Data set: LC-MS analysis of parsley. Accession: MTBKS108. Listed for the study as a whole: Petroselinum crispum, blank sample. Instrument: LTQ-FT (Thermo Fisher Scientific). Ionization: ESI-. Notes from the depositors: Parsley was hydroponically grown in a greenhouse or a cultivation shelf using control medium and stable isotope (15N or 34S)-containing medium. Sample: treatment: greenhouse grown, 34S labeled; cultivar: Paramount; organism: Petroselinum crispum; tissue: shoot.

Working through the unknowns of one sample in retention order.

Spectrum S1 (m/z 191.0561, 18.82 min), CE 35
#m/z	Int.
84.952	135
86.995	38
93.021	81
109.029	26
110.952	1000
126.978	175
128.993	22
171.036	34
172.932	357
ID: Best ion formula, uncertain: C7H11O6-. This scan alone may not settle the call. Much of the strong signal is not assigned to this ion. The spectrum may be mixed.

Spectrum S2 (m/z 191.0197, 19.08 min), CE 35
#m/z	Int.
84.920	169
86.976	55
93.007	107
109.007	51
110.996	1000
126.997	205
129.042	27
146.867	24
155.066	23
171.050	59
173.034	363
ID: The ion is C6H7O7-. This scan alone may not settle the call. Much of the strong signal is not assigned to this ion. The spectrum may be mixed.

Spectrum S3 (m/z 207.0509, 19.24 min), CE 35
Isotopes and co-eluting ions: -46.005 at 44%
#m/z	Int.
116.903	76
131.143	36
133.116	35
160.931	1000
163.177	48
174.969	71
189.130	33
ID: Best ion formula, uncertain: C7H11O7-. This ion alone may not settle the call. Much of the strong signal is not assigned to this ion.

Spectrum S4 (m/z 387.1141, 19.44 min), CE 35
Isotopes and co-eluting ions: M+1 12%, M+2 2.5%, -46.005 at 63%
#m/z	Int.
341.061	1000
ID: Best ion formula, uncertain: C13H23O13-. This scan alone may not settle the call. Much of the strong signal is not assigned to this ion.

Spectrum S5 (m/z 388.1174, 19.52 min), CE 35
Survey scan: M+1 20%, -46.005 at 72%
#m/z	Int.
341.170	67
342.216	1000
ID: Best ion formula, uncertain: C13H23O13-. The selected precursor is its M+1 isotope peak.

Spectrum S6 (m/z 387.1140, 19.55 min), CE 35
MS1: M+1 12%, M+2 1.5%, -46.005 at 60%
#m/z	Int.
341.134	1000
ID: Best ion formula, uncertain: C13H23O13-. This scan alone may not settle the call. Much of the strong signal is not assigned to this ion.

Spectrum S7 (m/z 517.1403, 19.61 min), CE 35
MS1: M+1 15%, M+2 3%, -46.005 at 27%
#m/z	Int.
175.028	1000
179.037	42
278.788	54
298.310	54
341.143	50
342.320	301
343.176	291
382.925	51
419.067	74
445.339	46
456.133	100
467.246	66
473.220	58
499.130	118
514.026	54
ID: Best ion formula, uncertain: C18H29O17-. Much of the strong signal is not assigned to this ion.

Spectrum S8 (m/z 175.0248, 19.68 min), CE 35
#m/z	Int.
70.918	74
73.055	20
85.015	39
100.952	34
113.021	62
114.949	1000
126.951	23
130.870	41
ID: Best ion formula, uncertain: C6H7O6-. Much of the strong signal is not assigned to this ion. The spectrum may be mixed.

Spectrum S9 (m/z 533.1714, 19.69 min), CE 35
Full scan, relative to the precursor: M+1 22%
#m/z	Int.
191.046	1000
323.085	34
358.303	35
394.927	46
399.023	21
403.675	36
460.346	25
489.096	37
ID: Formula candidates: C32H25N2O6-, score 0.25.

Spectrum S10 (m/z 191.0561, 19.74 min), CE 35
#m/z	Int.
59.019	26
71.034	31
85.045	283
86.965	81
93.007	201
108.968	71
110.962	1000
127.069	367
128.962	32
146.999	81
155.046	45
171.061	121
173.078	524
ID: The ion is C7H11O6-. This scan alone may not settle the call. Much of the strong signal is not assigned to this ion. The spectrum may be mixed.

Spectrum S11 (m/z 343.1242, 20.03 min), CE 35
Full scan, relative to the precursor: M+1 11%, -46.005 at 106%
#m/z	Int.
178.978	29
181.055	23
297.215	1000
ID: Best ion formula, uncertain: C12H23O11-. This ion alone may not settle the call. Much of the strong signal is not assigned to this ion.

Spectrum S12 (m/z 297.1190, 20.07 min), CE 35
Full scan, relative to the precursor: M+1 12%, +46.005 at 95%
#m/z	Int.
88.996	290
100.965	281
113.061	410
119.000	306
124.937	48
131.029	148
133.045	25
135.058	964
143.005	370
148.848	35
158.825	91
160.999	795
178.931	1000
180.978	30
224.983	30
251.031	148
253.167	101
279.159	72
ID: Best ion formula, uncertain: C11H21O9-. This scan alone may not settle the call. Much of the strong signal is not assigned to this ion.

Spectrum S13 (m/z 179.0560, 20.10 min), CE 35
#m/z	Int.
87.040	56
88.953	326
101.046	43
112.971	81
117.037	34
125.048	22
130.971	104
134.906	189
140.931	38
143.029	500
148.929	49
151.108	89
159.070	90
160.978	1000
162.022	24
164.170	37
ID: Best ion formula, uncertain: C6H11O6-. This scan alone may not settle the call. Much of the strong signal is not assigned to this ion. The spectrum may be mixed.

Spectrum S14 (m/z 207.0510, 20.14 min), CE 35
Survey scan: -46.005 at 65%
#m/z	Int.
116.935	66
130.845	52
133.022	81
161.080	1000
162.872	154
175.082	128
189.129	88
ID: Best ion formula, uncertain: C7H11O7-. This scan alone may not settle the call. Much of the strong signal is not assigned to this ion.

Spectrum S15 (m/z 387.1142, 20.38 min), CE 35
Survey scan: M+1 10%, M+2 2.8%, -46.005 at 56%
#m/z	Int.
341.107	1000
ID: Best ion formula, uncertain: C13H23O13-. This scan alone may not settle the call.

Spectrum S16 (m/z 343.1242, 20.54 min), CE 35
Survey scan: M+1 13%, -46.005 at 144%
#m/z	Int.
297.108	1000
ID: Best ion formula, uncertain: C12H23O11-. This scan alone may not settle the call. Much of the strong signal is not assigned to this ion.

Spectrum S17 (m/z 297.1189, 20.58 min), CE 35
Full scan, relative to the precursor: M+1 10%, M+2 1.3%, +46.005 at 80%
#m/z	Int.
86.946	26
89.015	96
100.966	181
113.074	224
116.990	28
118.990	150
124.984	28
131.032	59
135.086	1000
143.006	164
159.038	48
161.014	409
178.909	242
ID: The ion is C11H21O9-. This scan alone may not settle the call. Much of the strong signal is not assigned to this ion.

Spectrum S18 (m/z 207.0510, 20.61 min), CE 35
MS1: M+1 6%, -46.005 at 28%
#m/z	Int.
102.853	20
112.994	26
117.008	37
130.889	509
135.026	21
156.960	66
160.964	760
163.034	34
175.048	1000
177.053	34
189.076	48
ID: Best ion formula, uncertain: C7H11O7-. Much of the strong signal is not assigned to this ion.

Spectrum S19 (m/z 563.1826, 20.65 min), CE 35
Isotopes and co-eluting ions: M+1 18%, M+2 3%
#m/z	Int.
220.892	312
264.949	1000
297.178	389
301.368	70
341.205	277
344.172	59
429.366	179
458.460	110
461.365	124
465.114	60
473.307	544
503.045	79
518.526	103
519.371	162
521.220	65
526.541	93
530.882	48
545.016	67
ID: Best ion formula, uncertain: C20H35O18-. This ion alone may not settle the call. Much of the strong signal is not assigned to this ion.

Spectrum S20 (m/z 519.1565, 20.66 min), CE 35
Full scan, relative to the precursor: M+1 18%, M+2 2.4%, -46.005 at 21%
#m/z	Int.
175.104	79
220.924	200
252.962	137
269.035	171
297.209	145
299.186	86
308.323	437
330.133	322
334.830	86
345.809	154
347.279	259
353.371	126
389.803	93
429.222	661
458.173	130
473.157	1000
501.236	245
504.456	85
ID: Best ion formula, uncertain: C18H31O17-. Much of the strong signal is not assigned to this ion.

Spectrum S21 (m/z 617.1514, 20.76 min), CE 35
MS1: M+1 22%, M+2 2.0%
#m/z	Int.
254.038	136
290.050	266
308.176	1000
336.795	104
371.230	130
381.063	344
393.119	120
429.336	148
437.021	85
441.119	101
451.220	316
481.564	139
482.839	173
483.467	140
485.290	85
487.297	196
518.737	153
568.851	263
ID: Formula candidates: C21H35N2O15P2-, score 0.16. Neutral losses: C6H8O6 to 441.119.

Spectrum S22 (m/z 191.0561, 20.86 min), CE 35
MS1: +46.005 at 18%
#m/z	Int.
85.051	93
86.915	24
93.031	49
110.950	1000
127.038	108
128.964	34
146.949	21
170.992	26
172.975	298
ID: Best ion formula, uncertain: C7H11O6-. Much of the strong signal is not assigned to this ion.

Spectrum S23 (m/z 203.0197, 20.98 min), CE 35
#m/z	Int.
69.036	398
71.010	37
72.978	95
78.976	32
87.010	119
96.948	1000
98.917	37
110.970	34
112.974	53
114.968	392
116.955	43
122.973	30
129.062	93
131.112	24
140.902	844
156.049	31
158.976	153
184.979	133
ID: Reads as inorganic or metal-containing ion. Estimated probability 0.65. The spectrum may be mixed.

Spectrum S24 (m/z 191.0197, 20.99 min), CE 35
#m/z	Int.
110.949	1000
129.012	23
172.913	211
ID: Best ion formula, uncertain: C6H7O7-. Much of the strong signal is not assigned to this ion. The spectrum may be mixed.

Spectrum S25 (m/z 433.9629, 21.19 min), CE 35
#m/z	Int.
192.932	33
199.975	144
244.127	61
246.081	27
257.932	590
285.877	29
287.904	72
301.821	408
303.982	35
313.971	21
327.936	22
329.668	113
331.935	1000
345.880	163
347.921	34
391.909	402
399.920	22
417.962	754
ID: Reads as inorganic or metal-containing ion. Estimated probability 0.65.
